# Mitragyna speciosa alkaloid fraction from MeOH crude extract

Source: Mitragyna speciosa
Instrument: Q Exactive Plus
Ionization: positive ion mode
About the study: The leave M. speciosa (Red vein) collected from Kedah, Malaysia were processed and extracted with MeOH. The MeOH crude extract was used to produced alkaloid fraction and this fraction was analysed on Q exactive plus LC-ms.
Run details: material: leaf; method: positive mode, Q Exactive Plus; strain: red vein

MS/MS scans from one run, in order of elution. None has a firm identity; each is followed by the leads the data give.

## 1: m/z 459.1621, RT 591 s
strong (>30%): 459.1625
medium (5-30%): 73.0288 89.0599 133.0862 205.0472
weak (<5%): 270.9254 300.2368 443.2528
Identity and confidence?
Small ions: 133.0862 C6H13O3+, 89.0599 C4H9O2+, 73.0288 C3H5O2+. Ranked ion formulas (unconfirmed): C22H28NaO9+ (score 0.39, explains 67%); C19H32KO10+ (score 0.13, explains 67%).

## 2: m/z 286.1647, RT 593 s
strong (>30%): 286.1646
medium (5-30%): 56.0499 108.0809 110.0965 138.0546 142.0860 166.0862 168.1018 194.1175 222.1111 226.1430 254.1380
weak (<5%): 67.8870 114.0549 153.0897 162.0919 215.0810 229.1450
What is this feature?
C14H24NO5+; most likely C14H23NO5 as [M+H]+. No structure assigned. Estimated probability 0.72.
Assigned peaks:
m/z 56.0499 C3H6N+
m/z 108.0809 C7H10N+
m/z 110.0965 C7H12N+
m/z 114.0549 C5H8NO2+
m/z 138.0546 C7H8NO2+
m/z 142.0860 C7H12NO2+
m/z 166.0862 C9H12NO2+
m/z 168.1018 C9H14NO2+
m/z 194.1175 C11H16NO2+ (loss of C3H8O3)
m/z 226.1430 C12H20NO3+ (loss of C2H4O2)
m/z 254.1380 C13H20NO4+ (loss of CH4O)
m/z 286.1646 C14H24NO5+ (precursor)

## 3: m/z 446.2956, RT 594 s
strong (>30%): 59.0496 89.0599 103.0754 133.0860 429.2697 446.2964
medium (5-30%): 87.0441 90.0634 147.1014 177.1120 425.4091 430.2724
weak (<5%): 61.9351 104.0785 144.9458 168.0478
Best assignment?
[M+NH4]+ of C19H40O10, probably nonaethylene glycol monomethyl ether, COCCOCCOCCOCCOCCOCCOCCOCCOCCO. Likely class: Organooxygen compounds. Estimated probability 0.74.
Candidates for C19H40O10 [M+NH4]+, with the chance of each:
nonaethylene glycol monomethyl ether, COCCOCCOCCOCCOCCOCCOCCOCCOCCO, p=0.74
not listed, p=0.26
Assigned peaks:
m/z 59.0496 C3H7O+
m/z 87.0441 C4H7O2+
m/z 89.0599 C4H9O2+
m/z 103.0754 C5H11O2+
m/z 133.0860 C6H13O3+
m/z 147.1014 C7H15O3+
m/z 177.1120 C8H17O4+
m/z 429.2697 C19H41O10+ (loss of NH3)
m/z 446.2964 C19H44NO10+ (precursor)

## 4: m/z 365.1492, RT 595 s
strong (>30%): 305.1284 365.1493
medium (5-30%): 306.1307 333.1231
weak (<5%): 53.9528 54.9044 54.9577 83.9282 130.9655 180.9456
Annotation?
Neutral losses: CH4O to 333.1231, C2H4O2 to 305.1284.

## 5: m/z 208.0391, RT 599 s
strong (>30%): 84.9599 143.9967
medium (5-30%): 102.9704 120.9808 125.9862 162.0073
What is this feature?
Reads as calcium adduct ion (CaC7H10N3O2+). Estimated probability 0.80.

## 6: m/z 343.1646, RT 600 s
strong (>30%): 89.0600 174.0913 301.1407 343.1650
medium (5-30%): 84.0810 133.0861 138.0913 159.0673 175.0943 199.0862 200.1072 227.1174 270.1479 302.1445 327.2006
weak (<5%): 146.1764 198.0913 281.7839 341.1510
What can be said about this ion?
Small ions: 89.0600 C4H9O2+, 84.0810 C5H10N+.

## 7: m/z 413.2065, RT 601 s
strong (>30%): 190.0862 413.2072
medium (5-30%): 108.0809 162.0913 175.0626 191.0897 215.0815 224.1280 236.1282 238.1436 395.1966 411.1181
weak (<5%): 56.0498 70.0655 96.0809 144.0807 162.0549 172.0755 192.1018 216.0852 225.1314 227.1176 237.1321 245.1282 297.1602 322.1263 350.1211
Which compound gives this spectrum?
[M+H]+ of C23H28N2O5; a weak lead is C=CC1CN2CCC3(O)C(=Nc4cccc(OC)c43)C2CC1C(=COC)C(=O)OC or something close to it. Likely class: Corynanthean-type alkaloids. Estimated probability 0.51.
Assigned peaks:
m/z 108.0809 C7H10N+
m/z 162.0549 C9H8NO2+
m/z 162.0913 C10H12NO+
m/z 175.0626 C10H9NO2+•
m/z 190.0862 C11H12NO2+
m/z 215.0815 C12H11N2O2+
m/z 224.1280 C12H18NO3+
m/z 236.1282 C13H18NO3+
m/z 238.1436 C13H20NO3+
m/z 395.1966 C23H27N2O4+ (loss of H2O)
m/z 413.2072 C23H29N2O5+ (precursor)

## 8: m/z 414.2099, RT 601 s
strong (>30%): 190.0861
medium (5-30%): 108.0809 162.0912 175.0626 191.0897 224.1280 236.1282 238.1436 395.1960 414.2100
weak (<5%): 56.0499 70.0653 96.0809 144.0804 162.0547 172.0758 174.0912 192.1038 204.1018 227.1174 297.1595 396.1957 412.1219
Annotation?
C23H29N2O5+; most likely C23H28N2O5 as [M+H]+. No structure assigned. The selected precursor is its M+1 isotope peak. Estimated probability 0.83.

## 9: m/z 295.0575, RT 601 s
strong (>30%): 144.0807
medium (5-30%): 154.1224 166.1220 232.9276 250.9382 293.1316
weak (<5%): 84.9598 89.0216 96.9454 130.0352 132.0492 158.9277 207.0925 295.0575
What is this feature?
Composition C12H16KO6+; not identified further. This ion alone may not settle the call. Some main peaks are unassigned, so the spectrum may be mixed.

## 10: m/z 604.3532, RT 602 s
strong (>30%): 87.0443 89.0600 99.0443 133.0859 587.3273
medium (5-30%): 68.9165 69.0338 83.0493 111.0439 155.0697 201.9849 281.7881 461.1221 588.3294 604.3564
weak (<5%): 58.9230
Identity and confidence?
C26H54NO14+; most likely C26H50O14 as [M+NH4]+. No structure assigned. Estimated probability 0.89.
Candidates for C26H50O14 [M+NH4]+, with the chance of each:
OCCOCCOCCOCCOCCOC1COC2C(OCCOCCOCCOCCOCCO)COC12 (in silico), p=0.11
OCCOCCOCCOCCOCCOCCOC1COC2C(OCCOCCOCCOCCO)COC12 (in silico), p=0.04
not listed, p=0.85
Assigned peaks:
m/z 69.0338 C4H5O+
m/z 83.0493 C5H7O+
m/z 87.0443 C4H7O2+
m/z 89.0600 C4H9O2+
m/z 99.0443 C5H7O2+
m/z 111.0439 C6H7O2+
m/z 133.0859 C6H13O3+
m/z 155.0697 C8H11O3+
m/z 587.3273 C26H51O14+ (loss of NH3)
m/z 604.3564 C26H54NO14+ (precursor)

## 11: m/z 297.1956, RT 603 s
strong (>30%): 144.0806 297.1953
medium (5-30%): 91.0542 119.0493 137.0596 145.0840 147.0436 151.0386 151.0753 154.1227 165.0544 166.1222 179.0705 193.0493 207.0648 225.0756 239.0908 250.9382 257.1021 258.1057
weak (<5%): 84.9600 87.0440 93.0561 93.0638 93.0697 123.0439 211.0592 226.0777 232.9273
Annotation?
C19H25N2O+; most likely C19H24N2O as [M+H]+. No structure assigned.

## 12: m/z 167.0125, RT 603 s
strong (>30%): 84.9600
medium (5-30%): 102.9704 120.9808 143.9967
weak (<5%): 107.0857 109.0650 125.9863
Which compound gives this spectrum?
Likely inorganic or metal-containing ion. Estimated probability 0.80.

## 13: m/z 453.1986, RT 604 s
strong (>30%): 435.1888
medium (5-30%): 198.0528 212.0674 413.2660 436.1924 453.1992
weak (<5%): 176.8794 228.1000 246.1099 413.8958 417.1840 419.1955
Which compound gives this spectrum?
Best ion formula, uncertain: C23H30N2NaO6+. This ion alone may not settle the call. Estimated probability 0.88.
Assigned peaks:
m/z 198.0528 C10H9NNaO2+
m/z 212.0674 C11H11NNaO2+
m/z 435.1888 C23H28N2NaO5+ (loss of H2O)
m/z 453.1992 C23H30N2NaO6+ (precursor)

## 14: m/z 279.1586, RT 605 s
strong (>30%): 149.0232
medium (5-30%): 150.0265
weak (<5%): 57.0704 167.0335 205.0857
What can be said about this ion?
C16H23O4+; most likely C16H22O4 as [M+H]+. No structure assigned. Likely class: Benzene and substituted derivatives. Estimated probability 1.00.
Candidates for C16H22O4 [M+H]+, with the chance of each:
Dibutyl phthalate, CCCCOC(=O)c1ccccc1C(=O)OCCCC, p=0.30
Diisobutyl phthalate, CC(C)COC(=O)c1ccccc1C(=O)OCC(C)C, p=0.11
not listed, p=0.59
Assigned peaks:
m/z 57.0704 C4H9+
m/z 149.0232 C8H5O3+

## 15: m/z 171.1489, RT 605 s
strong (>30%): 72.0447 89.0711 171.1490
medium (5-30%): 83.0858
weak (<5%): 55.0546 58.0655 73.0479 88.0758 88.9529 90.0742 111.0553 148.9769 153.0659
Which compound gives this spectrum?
C9H19N2O+; most likely C9H18N2O as [M+H]+. No structure assigned. Estimated probability 0.89.
Candidates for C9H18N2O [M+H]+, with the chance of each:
3-Cyclohexyl-1,1-dimethylurea, CN(C)C(=O)NC1CCCCC1, p=0.14
not listed, p=0.86
Assigned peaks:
m/z 55.0546 C4H7+
m/z 72.0447 C3H6NO+ (loss of C6H13N)
m/z 83.0858 C6H11+ (loss of C3H8N2O)
m/z 89.0711 C3H9N2O+ (loss of C6H10)
m/z 171.1490 C9H19N2O+ (precursor)

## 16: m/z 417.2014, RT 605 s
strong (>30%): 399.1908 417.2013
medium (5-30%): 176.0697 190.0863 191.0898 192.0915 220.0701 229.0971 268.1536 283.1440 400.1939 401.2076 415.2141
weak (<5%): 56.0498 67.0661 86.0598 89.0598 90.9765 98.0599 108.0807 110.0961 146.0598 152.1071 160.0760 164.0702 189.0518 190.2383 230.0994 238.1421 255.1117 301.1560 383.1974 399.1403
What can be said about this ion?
Best ion formula, uncertain: C22H29N2O6+. Estimated probability 0.81.
Assigned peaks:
m/z 56.0498 C3H6N+
m/z 86.0598 C4H8NO+
m/z 98.0599 C5H8NO+
m/z 108.0807 C7H10N+
m/z 110.0961 C7H12N+
m/z 146.0598 C9H8NO+
m/z 152.1071 C9H14NO+
m/z 160.0760 C10H10NO+
m/z 164.0702 C9H10NO2+
m/z 176.0697 C10H10NO2+
m/z 189.0518 C6H9N2O5+
m/z 190.0863 C11H12NO2+
m/z 229.0971 C13H13N2O2+
m/z 255.1117 C15H15N2O2+
m/z 268.1536 C14H22NO4+
m/z 283.1440 C17H19N2O2+
m/z 301.1560 C17H21N2O3+
m/z 399.1908 C22H27N2O5+ (loss of H2O)
m/z 417.2013 C22H29N2O6+ (precursor)
